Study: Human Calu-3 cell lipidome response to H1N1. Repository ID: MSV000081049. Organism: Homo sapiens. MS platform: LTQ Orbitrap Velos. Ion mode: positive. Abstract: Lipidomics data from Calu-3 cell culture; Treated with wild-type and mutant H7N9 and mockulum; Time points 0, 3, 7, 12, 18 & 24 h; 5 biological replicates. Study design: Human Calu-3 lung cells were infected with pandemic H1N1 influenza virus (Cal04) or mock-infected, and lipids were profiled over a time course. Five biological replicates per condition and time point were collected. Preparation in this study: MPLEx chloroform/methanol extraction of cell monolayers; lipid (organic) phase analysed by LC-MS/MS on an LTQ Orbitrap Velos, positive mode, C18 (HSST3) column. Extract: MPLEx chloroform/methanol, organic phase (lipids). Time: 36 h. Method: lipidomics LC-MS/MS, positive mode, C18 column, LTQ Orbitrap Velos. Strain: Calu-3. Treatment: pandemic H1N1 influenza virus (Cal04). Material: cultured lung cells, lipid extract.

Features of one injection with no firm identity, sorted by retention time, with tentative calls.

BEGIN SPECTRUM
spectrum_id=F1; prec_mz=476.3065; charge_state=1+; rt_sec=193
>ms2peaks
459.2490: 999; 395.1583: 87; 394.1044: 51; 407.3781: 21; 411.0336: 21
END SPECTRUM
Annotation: The ion is C20H46NO11+. A better scan would help confirm this. Much of the strong signal is not assigned to this ion.

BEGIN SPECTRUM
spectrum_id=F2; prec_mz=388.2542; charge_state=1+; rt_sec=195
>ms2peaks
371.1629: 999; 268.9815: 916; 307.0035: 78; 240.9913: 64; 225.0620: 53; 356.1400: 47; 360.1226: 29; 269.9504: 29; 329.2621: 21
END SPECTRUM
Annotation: The ion is C16H38NO9+. A better scan would help confirm this. Much of the strong signal is not assigned to this ion.

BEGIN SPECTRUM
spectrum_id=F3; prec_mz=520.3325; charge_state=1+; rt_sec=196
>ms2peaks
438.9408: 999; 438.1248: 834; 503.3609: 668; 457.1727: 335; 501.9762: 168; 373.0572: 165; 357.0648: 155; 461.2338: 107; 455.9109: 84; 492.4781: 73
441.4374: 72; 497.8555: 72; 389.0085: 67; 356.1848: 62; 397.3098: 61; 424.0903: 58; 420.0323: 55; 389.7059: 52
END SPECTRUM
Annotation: Best ion formula, uncertain: C22H50NO12+. A better scan would help confirm this. Much of the strong signal is not assigned to this ion.

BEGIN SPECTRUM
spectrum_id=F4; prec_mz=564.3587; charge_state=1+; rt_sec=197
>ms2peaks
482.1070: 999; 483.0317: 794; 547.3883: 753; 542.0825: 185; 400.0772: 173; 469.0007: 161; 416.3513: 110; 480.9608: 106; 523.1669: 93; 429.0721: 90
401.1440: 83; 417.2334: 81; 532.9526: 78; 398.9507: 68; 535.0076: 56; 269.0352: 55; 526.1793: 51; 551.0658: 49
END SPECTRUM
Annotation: The ion is C24H54NO13+. A better scan would help confirm this. Much of the strong signal is not assigned to this ion.

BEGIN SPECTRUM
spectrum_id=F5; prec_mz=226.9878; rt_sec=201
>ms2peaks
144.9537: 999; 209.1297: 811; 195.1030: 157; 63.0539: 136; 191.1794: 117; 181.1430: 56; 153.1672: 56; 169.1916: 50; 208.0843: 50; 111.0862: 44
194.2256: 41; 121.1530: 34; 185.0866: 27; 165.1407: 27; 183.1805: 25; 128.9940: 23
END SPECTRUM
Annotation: Likely salt cluster ion: C4H7O5Na4+. A better scan would help confirm this.

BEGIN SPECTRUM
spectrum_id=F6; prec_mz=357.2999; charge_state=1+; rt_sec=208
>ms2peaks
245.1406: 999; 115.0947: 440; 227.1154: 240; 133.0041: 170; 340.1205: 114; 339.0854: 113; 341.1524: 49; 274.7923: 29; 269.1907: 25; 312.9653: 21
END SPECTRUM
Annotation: Best ion formula, uncertain: C21H41O4+. A better scan would help confirm this. Much of the strong signal is not assigned to this ion.

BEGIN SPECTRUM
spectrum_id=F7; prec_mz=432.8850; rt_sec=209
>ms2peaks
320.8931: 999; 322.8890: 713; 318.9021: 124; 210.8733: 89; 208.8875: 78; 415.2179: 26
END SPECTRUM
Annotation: Reads as inorganic or metal-containing ion. A better scan would help confirm this.

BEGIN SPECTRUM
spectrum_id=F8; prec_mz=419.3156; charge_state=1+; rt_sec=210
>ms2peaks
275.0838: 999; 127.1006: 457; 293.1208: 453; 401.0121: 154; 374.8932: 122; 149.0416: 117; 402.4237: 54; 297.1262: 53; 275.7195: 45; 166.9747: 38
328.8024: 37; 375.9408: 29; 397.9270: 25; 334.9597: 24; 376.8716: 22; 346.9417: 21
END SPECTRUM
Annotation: Best ion formula, uncertain: C26H43O4+. A better scan would help confirm this. Much of the strong signal is not assigned to this ion.

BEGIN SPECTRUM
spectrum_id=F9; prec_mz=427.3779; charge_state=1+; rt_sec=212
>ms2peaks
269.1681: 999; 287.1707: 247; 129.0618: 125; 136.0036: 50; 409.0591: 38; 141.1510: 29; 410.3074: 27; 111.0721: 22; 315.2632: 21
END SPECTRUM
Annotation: The ion is C26H51O4+. A better scan would help confirm this. Much of the strong signal is not assigned to this ion.

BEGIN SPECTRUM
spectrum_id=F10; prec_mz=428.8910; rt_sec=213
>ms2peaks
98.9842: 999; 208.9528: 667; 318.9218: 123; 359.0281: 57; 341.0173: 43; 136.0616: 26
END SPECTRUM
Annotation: Likely Tris(1,3-dichloro-2-propyl) phosphate, O=P(OC(CCl)CCl)(OC(CCl)CCl)OC(CCl)CCl or a close isomer (C9H15Cl6O4P, [M+H]+). Class: Organic phosphoric acids and derivatives.
Candidates for C9H15Cl6O4P [M+H]+, with the chance of each: 40% Tris(1,3-dichloro-2-propyl) phosphate, O=P(OC(CCl)CCl)(OC(CCl)CCl)OC(CCl)CCl; 60% something else

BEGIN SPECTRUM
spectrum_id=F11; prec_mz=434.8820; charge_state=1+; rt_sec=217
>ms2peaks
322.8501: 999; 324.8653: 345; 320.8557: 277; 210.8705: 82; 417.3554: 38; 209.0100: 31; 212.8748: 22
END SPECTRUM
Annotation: Reads as inorganic or metal-containing ion. A better scan would help confirm this.

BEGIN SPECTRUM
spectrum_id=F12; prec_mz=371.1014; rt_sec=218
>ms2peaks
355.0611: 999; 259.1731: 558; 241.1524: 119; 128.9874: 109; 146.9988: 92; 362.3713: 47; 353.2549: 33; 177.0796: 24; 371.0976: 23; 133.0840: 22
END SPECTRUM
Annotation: Reads as siloxane background ion. A better scan would help confirm this.

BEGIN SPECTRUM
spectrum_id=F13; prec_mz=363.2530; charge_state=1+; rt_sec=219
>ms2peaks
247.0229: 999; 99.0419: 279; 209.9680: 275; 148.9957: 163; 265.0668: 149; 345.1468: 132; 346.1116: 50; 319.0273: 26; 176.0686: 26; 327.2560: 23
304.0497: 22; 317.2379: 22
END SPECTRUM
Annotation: Best ion formula, uncertain: C22H35O4+. A better scan would help confirm this. Much of the strong signal is not assigned to this ion.

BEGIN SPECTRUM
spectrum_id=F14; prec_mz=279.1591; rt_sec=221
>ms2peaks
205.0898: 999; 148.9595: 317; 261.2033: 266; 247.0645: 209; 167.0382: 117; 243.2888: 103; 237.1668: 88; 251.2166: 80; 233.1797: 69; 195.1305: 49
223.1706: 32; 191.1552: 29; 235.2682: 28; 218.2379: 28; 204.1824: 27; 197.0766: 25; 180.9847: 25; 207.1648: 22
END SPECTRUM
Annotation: Best ion formula, uncertain: C16H23O4+. Much of the strong signal is not assigned to this ion.

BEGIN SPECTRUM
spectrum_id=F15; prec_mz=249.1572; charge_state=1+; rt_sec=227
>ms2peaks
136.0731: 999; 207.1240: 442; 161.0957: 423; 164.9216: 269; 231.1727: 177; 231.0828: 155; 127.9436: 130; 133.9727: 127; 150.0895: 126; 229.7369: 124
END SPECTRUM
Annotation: The ion is C12H22N2NaO2+. A better scan would help confirm this.

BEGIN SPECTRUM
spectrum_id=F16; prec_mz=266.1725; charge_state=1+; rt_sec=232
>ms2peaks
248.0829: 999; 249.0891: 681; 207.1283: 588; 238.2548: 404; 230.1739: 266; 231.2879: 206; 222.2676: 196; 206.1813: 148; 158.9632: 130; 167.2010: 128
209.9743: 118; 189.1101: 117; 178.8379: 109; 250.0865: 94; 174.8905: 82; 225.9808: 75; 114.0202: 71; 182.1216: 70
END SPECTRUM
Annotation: Best ion formula, uncertain: C13H25NNaO3+. Another ion of the same compound would help confirm this. Much of the strong signal is not assigned to this ion.

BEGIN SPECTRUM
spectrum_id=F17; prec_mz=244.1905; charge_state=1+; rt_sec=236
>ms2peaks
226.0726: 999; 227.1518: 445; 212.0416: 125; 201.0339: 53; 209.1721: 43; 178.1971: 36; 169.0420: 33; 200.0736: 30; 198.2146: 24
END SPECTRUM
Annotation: Best ion formula, uncertain: C13H26NO3+. Much of the strong signal is not assigned to this ion.

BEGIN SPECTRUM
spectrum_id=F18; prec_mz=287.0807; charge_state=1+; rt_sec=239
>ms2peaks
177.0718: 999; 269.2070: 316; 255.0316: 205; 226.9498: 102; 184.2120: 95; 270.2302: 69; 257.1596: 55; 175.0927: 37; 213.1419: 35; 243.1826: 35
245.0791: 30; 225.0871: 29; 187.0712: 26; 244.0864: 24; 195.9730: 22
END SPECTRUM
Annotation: Best ion formula, uncertain: C9H21O6P2+. Much of the strong signal is not assigned to this ion.

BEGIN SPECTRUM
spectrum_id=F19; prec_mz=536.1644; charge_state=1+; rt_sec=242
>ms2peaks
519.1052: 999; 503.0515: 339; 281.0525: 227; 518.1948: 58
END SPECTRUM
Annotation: Reads as siloxane background ion. A better scan would help confirm this.

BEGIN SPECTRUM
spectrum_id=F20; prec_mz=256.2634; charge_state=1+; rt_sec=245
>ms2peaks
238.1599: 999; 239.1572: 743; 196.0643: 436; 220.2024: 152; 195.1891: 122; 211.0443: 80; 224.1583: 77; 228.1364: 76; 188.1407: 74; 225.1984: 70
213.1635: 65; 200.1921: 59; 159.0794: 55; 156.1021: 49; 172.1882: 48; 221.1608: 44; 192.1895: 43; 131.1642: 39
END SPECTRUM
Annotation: Best ion formula, uncertain: C16H34NO+. Much of the strong signal is not assigned to this ion.

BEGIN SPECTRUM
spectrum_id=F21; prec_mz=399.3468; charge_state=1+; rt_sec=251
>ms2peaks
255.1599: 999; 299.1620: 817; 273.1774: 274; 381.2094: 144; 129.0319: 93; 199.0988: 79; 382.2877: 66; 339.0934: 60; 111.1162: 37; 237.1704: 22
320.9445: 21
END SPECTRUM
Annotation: The ion is C24H47O4+. A better scan would help confirm this. Much of the strong signal is not assigned to this ion.

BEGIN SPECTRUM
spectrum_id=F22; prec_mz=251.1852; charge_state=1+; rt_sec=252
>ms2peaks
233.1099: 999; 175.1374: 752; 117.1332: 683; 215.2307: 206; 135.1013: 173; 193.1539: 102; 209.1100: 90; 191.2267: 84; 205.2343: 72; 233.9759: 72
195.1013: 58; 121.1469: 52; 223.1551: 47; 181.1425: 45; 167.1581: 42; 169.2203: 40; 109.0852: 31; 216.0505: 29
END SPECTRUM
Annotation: The ion is C12H27O5+. A better scan would help confirm this. Much of the strong signal is not assigned to this ion.

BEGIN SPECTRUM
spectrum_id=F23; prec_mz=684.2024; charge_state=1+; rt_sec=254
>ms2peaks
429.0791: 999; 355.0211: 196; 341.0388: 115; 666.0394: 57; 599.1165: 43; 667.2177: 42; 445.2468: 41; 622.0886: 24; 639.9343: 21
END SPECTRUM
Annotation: Reads as siloxane background ion. A better scan would help confirm this.

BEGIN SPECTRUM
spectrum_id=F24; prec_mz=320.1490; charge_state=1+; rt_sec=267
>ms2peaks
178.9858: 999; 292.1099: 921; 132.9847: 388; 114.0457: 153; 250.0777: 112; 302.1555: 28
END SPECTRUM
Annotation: The ion is C17H22NO5+. A better scan would help confirm this. Much of the strong signal is not assigned to this ion.

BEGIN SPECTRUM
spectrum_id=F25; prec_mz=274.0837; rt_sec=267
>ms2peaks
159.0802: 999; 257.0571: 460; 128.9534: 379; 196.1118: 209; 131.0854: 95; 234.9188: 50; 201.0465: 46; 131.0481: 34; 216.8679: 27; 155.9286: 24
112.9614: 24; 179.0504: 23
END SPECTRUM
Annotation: Losses from the precursor: NH3 to 257.0571. Best ion formula, uncertain: C11H17NO5P+.
